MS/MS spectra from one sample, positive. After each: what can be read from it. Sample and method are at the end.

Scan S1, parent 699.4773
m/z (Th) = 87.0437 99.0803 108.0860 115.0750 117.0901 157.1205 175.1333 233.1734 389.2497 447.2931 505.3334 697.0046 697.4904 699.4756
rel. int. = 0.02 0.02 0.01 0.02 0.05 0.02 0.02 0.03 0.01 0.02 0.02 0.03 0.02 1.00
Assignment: By mass alone: 115.0750 C6H11O2+, 99.0803 C6H11O+, 87.0437 C4H7O2+. Elutes at 7.8 min.

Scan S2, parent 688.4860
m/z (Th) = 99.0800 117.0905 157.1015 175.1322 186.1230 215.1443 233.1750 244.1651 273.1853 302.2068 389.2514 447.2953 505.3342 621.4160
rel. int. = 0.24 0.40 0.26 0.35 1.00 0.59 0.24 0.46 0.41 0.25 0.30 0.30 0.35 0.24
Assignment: By mass alone: 157.1015 C12H13+. Elutes at 7.8 min.

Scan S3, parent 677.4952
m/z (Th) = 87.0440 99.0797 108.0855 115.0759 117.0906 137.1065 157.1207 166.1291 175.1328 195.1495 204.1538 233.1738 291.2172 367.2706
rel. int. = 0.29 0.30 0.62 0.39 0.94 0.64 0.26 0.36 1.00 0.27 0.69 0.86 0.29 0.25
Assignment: By mass alone: 137.1065 C8H13N2+, 115.0759 C6H11O2+, 87.0440 C4H7O2+. Elutes at 7.8 min.

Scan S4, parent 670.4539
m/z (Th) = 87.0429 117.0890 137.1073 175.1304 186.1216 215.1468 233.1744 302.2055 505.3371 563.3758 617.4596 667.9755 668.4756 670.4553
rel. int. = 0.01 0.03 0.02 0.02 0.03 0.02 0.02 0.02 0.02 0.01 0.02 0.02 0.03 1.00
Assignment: By mass alone: 137.1073 C8H13N2+. Elutes at 7.7 min.

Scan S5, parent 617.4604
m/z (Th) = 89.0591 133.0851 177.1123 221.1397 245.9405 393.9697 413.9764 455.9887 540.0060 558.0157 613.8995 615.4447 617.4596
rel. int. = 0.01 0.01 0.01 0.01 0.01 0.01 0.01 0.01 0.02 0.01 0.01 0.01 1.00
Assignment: Composition C32H66NaO9+; not identified further. Another ion of the same compound would help confirm this. Elutes at 7.7 min.

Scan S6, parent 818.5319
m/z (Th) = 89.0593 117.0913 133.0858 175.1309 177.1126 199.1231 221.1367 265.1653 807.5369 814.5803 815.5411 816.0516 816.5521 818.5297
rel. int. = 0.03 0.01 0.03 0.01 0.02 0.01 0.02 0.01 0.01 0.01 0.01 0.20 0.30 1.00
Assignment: Tentative composition C46H77NO9P+. A better scan would help confirm this. Elutes at 7.8 min.

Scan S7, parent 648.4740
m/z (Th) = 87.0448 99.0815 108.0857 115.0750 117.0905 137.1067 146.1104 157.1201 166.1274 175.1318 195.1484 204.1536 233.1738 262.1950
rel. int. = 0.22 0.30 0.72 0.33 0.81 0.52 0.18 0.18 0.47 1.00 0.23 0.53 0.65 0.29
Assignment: By mass alone: 137.1067 C8H13N2+, 115.0750 C6H11O2+. Elutes at 7.7 min.

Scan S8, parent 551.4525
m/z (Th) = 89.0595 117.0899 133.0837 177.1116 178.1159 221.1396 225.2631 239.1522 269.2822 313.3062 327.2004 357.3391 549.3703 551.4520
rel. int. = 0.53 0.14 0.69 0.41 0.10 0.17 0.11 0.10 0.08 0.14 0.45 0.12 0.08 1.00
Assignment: Ion C30H63O8+, likely [M+H]+ of C30H62O8; structure open. A better scan would help confirm this. (p = 0.87). Elutes at 7.7 min.
Candidates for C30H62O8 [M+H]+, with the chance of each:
  CCCCCCCCCCCCCCCCOCCOCCOCCOCCOCCOCCOCCO: 0.28
  not listed: 0.72
Fragment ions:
  551.4520 = precursor
  327.2004 = C14H31O8+
  269.2822 = C18H37O+
  117.0899 = C6H13O2+
